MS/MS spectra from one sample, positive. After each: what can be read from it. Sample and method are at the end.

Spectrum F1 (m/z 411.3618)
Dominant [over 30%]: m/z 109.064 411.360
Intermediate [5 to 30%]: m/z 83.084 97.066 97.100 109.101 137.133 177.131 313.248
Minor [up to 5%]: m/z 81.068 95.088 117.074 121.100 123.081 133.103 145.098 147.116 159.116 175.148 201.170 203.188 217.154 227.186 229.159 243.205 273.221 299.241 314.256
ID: Tentative composition C29H47O+. This scan alone may not settle the call. (p = 0.78). RT = 523 s.
Candidates, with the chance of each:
Stigmasta-4,22-dien-3-one, CCC(C=CC(C)C1CCC2C3CCC4=CC(=O)CCC4(C)C3CCC12C)C(C)C as [M+H]+: 10%
C=C(CCC(C)C1CCC2C3CCC4=CC(=O)CCC4(C)C3CCC12C)C(C)(C)C as [M+H]+: 5%
C=C(C)C(C)(C)CCC(C)C1CCC2C3CCC4=CC(=O)CCC4(C)C3CCC12C as [M+H]+: 5%
Halosterol A, CCC(CC(O)C(C)C1CCC2C3CCC4=CC(=O)CCC4(C)C3CCC12C)C(C)C as [M+H-H2O]+: 3%
C=C(CCC(C)C1CCC2C3CCC4=CC(=O)CCC4(C)C3CCC12C)C(C)CC as [M+H]+: 3%
other: 74%
Fragment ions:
411.360 C29H47O+ (precursor)
273.221 C19H29O+
229.159 C16H21O+
175.148 C13H19+
159.116 C12H15+
147.116 C11H15+
137.133 C10H17+
123.081 C8H11O+
121.100 C9H13+
109.101 C8H13+
109.064 C7H9O+
97.100 C7H13+

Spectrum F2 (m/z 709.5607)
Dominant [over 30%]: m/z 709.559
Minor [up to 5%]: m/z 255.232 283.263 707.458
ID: Tentative composition C42H77O8+. (p = 0.81). RT = 561 s.
Candidates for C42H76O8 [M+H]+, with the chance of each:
CCCCCCCCCCCCCCCCCC(=O)OCC(O)C1OC(=O)C(OC(=O)CCCCCCCCCCCCCCCCC)=C1O: 24%
CC(C)CCCCCCCCCCCCCCC(=O)OC1=C(O)C(=O)OC1C(CO)OC(=O)CCCCCCCCCCCCCCC(C)C: 6%
CCCCCCCCCCCCCCCC(=O)OCCOCCOCCOCCOCCOCCOc1ccc(CCCCCCCC)cc1: 5%
CCCCCCCCCCCCCCCCCC(=O)OC1=C(O)C(=O)OC1C(CO)OC(=O)CCCCCCCCCCCCCCCCC: 4%
other: 61%
Fragment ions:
709.559 C42H77O8+ (precursor)
283.263 C18H35O2+
255.232 C16H31O2+

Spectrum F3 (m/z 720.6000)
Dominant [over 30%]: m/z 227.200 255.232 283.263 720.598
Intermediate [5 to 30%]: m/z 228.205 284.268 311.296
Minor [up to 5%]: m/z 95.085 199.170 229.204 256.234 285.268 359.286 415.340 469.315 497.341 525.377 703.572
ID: Tentatively CCCCCCCCCCCCCCCC(=O)OCCOCCOCCOCCOCCOCCOC(=O)CCCCCCCCCCC or a related isomer (C40H78O9, [M+NH4]+). (p = 0.68). RT = 523 s.
Fragment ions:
720.598 C40H82NO9+ (precursor)
283.263 C18H35O2+
255.232 C16H31O2+
227.200 C14H27O2+

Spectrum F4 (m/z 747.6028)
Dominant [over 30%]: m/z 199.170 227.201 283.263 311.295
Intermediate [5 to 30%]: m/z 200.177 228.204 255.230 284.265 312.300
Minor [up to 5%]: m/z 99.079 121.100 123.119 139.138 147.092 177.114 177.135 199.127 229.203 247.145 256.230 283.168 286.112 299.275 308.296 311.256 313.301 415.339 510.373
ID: Tentatively CCCCCCCCCCCCCCCC(=O)OCCOCCOCCOCCOCCOCCOCCOC(=O)CCCCCCCCCCC or a related isomer (C42H82O10, [M+H]+). (p = 0.68). RT = 515 s.
Fragment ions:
311.295 C20H39O2+
283.263 C18H35O2+
227.201 C14H27O2+
199.170 C12H23O2+

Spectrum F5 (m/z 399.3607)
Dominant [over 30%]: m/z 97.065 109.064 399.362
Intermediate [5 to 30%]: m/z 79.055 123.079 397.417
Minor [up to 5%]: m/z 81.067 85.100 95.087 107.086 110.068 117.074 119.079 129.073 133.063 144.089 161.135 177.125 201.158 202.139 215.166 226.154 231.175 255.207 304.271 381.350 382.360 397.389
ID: Likely formula C28H46O ([M+H]+, ion C28H47O+). Class: Steroids and steroid derivatives. (p = 0.80). RT = 536 s.
Candidates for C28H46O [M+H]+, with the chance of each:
CCC(C)CCCC(C)C1CCC2C3CCC4=CC(=O)CCC4(C)C3CCC12C: 22%
campest-4-en-3-one, CC(C)C(C)CCC(C)C1CCC2C3CCC4=CC(=O)CCC4(C)C3CCC12C: 11%
CC(C)CCCC(C)C1CCC2C3C(C)CC4=CC(=O)CCC4(C)C3CCC12C: 6%
CCC(CCCC(C)C)C1CCC2C3CCC4=CC(=O)CCC4(C)C3CCC12C: 5%
CCC(CCCC1CCC2C3CCC4=CC(=O)CCC4(C)C3CCC12C)C(C)C: 4%
other: 52%
Fragment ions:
399.362 C28H47O+ (precursor)
381.350 C28H45+
231.175 C16H23O+
109.064 C7H9O+
107.086 C8H11+
97.065 C6H9O+
79.055 C6H7+

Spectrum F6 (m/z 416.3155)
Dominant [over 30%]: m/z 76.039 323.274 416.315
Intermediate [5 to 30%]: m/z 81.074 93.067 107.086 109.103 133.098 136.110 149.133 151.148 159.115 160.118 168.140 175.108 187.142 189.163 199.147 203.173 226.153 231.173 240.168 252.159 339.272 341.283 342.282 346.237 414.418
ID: Composition C26H42NO3+; not identified further. RT = 564 s

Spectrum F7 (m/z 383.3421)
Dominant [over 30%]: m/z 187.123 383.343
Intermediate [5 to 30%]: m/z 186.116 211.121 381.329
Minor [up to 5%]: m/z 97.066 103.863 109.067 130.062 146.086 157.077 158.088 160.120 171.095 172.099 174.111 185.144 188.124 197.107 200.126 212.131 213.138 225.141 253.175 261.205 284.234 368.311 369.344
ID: Tentative composition C26H43N2+. This scan alone may not settle the call. (p = 0.80). RT = 549 s.
Fragment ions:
383.343 C26H43N2+ (precursor)
213.138 C14H17N2+
187.123 C12H15N2+
186.116 C12H14N2+•
172.099 C11H12N2+•

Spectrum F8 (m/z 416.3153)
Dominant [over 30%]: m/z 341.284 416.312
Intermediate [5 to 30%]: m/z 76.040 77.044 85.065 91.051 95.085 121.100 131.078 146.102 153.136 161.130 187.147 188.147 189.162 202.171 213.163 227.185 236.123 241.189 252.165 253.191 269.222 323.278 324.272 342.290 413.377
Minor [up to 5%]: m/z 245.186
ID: Tentative formulas, best first: C26H42NO3+ 0.65. If C26H42NO3+: fragments: 341.284 C24H37O+, 213.163 C16H21+, 187.147 C14H19+, 121.100 C9H13+, 95.085 C7H11+, 85.065 C5H9O+, 76.040 C2H6NO2+. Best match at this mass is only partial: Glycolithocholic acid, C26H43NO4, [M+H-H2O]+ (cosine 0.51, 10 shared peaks). RT = 564 s

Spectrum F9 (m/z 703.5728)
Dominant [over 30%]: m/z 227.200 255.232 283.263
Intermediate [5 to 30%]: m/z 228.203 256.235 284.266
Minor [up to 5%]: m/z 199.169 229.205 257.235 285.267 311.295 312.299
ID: Likely CCCCCCCCCCCCCCCC(=O)OCCOCCOCCOCCOCCOCCOC(=O)CCCCCCCCCCC or a close isomer (C40H78O9, [M+H]+). (p = 0.72). RT = 522 s.
Fragment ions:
311.295 C20H39O2+
283.263 C18H35O2+
255.232 C16H31O2+
227.200 C14H27O2+

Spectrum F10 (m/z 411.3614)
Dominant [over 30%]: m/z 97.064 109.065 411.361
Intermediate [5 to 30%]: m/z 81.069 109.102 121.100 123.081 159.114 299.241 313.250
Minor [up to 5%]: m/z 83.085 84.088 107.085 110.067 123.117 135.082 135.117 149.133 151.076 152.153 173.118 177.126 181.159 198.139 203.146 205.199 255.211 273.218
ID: Tentative composition C29H47O+. Class: Steroids and steroid derivatives. (p = 0.88). RT = 526 s.
Candidates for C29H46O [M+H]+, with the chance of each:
Stigmasta-4,22-dien-3-one, CCC(C=CC(C)C1CCC2C3CCC4=CC(=O)CCC4(C)C3CCC12C)C(C)C: 14%
CC(C)=C(C)CCC(C)C1CCC2C3C(C)CC4=CC(=O)CCC4(C)C3CCC12C: 14%
C=C(CCC(C)C1CCC2C3CCC4=CC(=O)CCC4(C)C3CCC12C)C(C)(C)C: 7%
CCC(=CCC(C)C)C(C)C1CCC2C3CCC4=CC(=O)CCC4(C)C3CCC12C: 6%
C=C(C)C(C)(C)CCC(C)C1CCC2C3CCC4=CC(=O)CCC4(C)C3CCC12C: 5%
other: 54%
Fragment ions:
411.361 C29H47O+ (precursor)
255.211 C19H27+
181.159 C12H21O+
177.126 C12H17O+
149.133 C11H17+
135.117 C10H15+
123.117 C9H15+
121.100 C9H13+
109.065 C7H9O+
107.085 C8H11+
97.064 C6H9O+
83.085 C6H11+
81.069 C6H9+

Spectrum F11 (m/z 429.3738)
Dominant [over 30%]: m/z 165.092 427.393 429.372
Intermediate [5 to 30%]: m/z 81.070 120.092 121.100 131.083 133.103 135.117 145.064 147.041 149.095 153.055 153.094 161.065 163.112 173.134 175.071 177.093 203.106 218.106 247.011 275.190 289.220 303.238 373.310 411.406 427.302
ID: Composition C29H49O2+; not identified further. This scan alone may not settle the call. RT = 536 s

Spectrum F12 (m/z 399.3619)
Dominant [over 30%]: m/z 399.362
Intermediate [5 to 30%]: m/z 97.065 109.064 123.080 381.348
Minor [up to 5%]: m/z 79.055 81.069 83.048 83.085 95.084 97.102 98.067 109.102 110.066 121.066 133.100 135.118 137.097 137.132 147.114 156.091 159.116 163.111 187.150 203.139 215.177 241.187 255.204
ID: [M+H]+ of C28H46O; best candidate, uncertain: campest-4-en-3-one, CC(C)C(C)CCC(C)C1CCC2C3CCC4=CC(=O)CCC4(C)C3CCC12C. Class: Steroids and steroid derivatives. (p = 0.67). RT = 539 s.
Candidates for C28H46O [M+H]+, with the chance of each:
campest-4-en-3-one, CC(C)C(C)CCC(C)C1CCC2C3CCC4=CC(=O)CCC4(C)C3CCC12C: 67%
CCC(C)CCCC(C)C1CCC2C3CCC4=CC(=O)CCC4(C)C3CCC12C: 3%
other: 30%
Fragment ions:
399.362 C28H47O+ (precursor)
163.111 C11H15O+
159.116 C12H15+
137.132 C10H17+
123.080 C8H11O+
109.102 C8H13+
109.064 C7H9O+
97.065 C6H9O+
83.085 C6H11+
83.048 C5H7O+
81.069 C6H9+
79.055 C6H7+

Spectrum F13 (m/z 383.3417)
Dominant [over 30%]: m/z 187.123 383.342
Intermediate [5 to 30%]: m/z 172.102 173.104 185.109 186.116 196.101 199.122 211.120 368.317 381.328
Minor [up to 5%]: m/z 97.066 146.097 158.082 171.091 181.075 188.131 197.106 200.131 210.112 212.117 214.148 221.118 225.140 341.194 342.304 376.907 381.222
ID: Tentative composition C26H43N2+. This scan alone may not settle the call. (p = 0.81). RT = 550 s.
Fragment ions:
383.342 C26H43N2+ (precursor)
199.122 C13H15N2+
187.123 C12H15N2+

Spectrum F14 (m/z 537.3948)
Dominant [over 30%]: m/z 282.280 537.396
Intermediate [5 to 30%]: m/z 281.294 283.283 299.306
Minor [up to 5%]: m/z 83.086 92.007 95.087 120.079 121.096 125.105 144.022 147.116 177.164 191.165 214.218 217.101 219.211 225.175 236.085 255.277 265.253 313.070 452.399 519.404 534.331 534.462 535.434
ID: Tentative composition C35H53O4+. This scan alone may not settle the call. RT = 558 s

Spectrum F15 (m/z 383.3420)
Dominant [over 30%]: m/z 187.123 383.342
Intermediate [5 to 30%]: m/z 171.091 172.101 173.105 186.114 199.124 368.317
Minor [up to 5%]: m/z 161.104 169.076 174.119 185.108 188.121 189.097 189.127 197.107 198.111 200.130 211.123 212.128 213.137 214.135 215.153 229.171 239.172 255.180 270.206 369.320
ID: Tentative composition C26H43N2+. This scan alone may not settle the call. (p = 0.69). RT = 556 s.
Fragment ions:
383.342 C26H43N2+ (precursor)
187.123 C12H15N2+
186.114 C12H14N2+•
185.108 C12H13N2+
171.091 C11H11N2+

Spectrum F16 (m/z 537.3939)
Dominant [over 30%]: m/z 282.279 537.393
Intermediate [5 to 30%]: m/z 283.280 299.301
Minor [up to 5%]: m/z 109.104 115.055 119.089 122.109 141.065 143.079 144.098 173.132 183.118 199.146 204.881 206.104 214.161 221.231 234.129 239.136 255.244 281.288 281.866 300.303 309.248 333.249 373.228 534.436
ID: Tentative composition C35H53O4+. This scan alone may not settle the call. RT = 559 s

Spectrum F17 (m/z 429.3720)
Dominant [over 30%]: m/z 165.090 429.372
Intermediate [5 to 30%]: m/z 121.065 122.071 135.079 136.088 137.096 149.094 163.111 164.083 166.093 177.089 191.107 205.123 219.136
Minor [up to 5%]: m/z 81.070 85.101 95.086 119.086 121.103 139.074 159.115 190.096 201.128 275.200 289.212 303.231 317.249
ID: Likely formula C29H48O2 ([M+H]+, ion C29H49O2+). Class: Prenol lipids. (p = 0.72). RT = 547 s.
Candidates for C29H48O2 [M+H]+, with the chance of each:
C=C(C)CCCC(C)CCCC(C)CCCC1(C)CCc2c(C)c(O)c(C)c(C)c2O1: 30%
C=C(C)C(CCC(C)CCCC(C)C)CCC1(C)CCc2c(C)c(O)c(C)c(C)c2O1: 3%
other: 67%
Fragment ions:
429.372 C29H49O2+ (precursor)
219.136 C14H19O2+
191.107 C12H15O2+
165.090 C10H13O2+
164.083 C10H12O2+•
163.111 C11H15O+
137.096 C9H13O+
135.079 C9H11O+
121.065 C8H9O+

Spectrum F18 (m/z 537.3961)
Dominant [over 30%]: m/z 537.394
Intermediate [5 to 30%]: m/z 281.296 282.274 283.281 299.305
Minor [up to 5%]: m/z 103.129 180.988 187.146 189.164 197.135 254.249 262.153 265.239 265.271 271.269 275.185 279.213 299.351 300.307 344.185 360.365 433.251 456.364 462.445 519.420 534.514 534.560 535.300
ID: Tentative composition C35H53O4+. This scan alone may not settle the call. RT = 561 s

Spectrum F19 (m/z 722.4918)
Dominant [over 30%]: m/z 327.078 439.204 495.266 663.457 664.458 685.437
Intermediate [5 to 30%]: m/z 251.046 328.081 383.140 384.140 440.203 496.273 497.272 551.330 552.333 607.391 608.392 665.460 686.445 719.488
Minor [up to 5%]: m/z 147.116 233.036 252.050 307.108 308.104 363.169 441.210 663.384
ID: Tentative composition C44H69NO5P+. (p = 0.58). RT = 556 s.
Fragment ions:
686.445 C44H63O4P+•
607.391 C38H56O4P+
551.330 C34H48O4P+
496.273 C30H41O4P+•
495.266 C30H40O4P+
439.204 C26H32O4P+
383.140 C22H24O4P+
327.078 C18H16O4P+
251.046 C12H12O4P+
147.116 C11H15+

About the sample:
Organism or sample type: Homo sapiens
Instrument: maXis
Preparation in this study: Fecal samples extracted with ethanol; C18 reversed-phase UPLC on a Bruker maXis Impact, positive-mode LC-MS/MS.
Study design: Fecal samples from American Gut Project participants, a subset chosen for high or low plant consumption.
Sample metadata: material: feces; extract: ethanol; method: C18 RP-UPLC, Bruker maXis Impact, positive mode
Data set: AGP high/low plant consumption subset
Tags: fecal, human
MassIVE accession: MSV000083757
